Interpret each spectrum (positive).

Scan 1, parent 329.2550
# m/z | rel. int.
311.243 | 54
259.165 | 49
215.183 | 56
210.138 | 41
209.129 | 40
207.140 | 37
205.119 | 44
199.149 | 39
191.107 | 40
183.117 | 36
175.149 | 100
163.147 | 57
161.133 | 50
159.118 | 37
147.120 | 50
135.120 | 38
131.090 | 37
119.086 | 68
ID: Precursor loses H2O to 311.243. tR 416 s.

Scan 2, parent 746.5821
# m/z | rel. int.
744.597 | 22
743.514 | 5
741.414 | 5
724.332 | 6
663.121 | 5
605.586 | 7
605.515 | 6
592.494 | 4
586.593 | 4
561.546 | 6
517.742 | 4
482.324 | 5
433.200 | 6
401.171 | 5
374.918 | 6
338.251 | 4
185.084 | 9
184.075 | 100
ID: Ion C41H81NO8P+, likely [M+H]+ of C41H80NO8P; structure open. Class: Glycerophospholipids. This scan alone may not settle the call. Estimated probability 0.72. tR 430 s.
Peak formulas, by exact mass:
605.515 = C38H69O5+
586.593 = C40H76NO+
482.324 = C23H49NO7P+

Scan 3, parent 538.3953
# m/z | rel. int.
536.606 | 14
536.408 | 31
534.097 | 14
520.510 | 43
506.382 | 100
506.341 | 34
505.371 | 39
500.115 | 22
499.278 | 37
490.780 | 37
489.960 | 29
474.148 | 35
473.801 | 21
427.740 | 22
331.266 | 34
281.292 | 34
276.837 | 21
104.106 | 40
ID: Ion formula probably C27H57NO7P+. This scan alone may not settle the call. tR 433 s.

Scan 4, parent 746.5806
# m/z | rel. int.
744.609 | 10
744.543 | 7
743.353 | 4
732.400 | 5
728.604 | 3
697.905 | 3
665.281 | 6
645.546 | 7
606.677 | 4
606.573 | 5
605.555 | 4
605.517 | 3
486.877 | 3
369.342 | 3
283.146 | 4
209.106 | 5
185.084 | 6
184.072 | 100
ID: Ion C41H81NO8P+, likely [M+H]+ of C41H80NO8P; structure open. This scan alone may not settle the call. Estimated probability 0.78. tR 437 s.
Peak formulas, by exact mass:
645.546 = C41H73O5+
605.555 = C39H73O4+
184.072 = C5H15NO4P+

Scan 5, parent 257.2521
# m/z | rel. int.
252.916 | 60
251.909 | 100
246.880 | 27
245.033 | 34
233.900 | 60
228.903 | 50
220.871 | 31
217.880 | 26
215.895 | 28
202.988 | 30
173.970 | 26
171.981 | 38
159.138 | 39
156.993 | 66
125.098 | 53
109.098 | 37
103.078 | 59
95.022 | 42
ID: Ion formula probably C16H33O2+. This scan alone may not settle the call. tR 445 s.

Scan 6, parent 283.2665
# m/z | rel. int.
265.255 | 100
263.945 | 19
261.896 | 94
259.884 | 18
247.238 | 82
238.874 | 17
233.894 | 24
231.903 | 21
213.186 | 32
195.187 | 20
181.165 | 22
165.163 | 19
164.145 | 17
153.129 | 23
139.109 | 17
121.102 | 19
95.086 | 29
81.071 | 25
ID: Ion formula probably C18H35O2+. Much of the strong signal is not assigned to this ion. tR 448 s.

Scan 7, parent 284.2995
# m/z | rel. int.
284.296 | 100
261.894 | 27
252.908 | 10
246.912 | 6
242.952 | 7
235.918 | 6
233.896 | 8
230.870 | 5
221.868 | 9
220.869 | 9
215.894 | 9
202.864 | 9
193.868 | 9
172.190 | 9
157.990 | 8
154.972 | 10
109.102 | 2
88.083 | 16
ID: Ion formula probably C18H38NO+. This scan alone may not settle the call. tR 458 s.

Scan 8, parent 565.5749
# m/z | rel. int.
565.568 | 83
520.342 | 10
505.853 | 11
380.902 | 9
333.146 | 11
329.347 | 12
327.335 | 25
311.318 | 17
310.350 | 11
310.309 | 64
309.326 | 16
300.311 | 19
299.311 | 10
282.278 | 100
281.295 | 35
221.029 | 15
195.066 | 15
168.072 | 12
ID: [M+H]+ of C36H72N2O2; a weak lead is N-[2-(hexadecanoylamino)ethyl]octadecanamide, CCCCCCCCCCCCCCCCCC(=O)NCCNC(=O)CCCCCCCCCCCCCCC or something close to it. Estimated probability 0.52. tR 458 s.
Chance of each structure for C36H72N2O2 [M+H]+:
N-[2-(hexadecanoylamino)ethyl]octadecanamide, CCCCCCCCCCCCCCCCCC(=O)NCCNC(=O)CCCCCCCCCCCCCCC: 0.43
not listed: 0.57
Peak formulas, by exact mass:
565.568 = C36H73N2O2+ precursor
327.335 = C20H43N2O+
310.350 = C21H44N+
310.309 = C20H40NO+
309.326 = C20H41N2+
282.278 = C18H36NO+
281.295 = C18H37N2+

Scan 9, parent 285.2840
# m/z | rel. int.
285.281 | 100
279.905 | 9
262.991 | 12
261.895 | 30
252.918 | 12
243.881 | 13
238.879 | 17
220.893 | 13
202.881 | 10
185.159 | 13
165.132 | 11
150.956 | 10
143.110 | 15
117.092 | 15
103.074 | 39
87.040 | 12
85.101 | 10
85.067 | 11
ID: Low-mass fragments fit 85.101 C6H13+, 85.067 C5H9O+. tR 476 s.

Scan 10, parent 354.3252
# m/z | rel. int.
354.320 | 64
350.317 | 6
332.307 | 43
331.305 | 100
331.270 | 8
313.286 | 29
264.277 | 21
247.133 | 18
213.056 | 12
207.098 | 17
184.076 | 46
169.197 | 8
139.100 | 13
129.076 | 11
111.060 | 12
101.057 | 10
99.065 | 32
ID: Low-mass fragments fit 169.197 C12H25+, 99.065 C3H7N4+. tR 482 s.

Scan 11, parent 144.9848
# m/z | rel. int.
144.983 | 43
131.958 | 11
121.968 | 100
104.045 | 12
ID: The ion is C5H2N2NaS+. This scan alone may not settle the call. Much of the strong signal is not assigned to this ion. tR 482 s.

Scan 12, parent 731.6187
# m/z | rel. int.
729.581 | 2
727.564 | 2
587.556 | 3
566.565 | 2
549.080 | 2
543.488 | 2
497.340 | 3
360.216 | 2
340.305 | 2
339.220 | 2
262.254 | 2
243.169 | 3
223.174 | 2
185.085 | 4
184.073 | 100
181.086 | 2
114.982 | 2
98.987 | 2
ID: Ion formula probably C41H84N2O6P+. This scan alone may not settle the call. Estimated probability 0.79. tR 483 s.
Peak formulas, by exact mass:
184.073 = C5H15NO4P+

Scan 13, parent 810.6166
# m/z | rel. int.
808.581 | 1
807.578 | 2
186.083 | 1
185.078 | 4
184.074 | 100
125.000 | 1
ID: Ion formula probably C46H85NO8P+. Estimated probability 0.51. tR 492 s.
Peak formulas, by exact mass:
184.074 = C5H15NO4P+

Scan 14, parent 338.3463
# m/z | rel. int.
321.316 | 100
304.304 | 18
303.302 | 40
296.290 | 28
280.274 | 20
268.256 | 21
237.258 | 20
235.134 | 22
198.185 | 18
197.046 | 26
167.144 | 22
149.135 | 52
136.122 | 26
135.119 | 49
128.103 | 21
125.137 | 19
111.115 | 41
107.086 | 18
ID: Tentatively the lipid FA 22:1 amide (C22H43NO, [M+H]+). tR 494 s.

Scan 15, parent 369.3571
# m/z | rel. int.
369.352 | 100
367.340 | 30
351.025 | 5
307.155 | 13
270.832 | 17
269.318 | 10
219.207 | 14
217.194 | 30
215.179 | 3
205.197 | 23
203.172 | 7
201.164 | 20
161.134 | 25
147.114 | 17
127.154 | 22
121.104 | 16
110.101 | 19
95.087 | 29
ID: Ion formula probably C27H45+. This spectrum alone may not be enough to confirm it. tR 499 s.

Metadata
Organism or sample type: Homo sapiens
Mass spectrometer: maXis
Preparation in this study: Extraction followed a lab SOP for saliva extraction; LC-MS/MS on a maXis instrument.
Study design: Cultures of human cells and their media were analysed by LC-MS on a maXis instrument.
Method: maXis
Material: cell culture
Study: Human cell cultures
Keywords: cell cultures, media
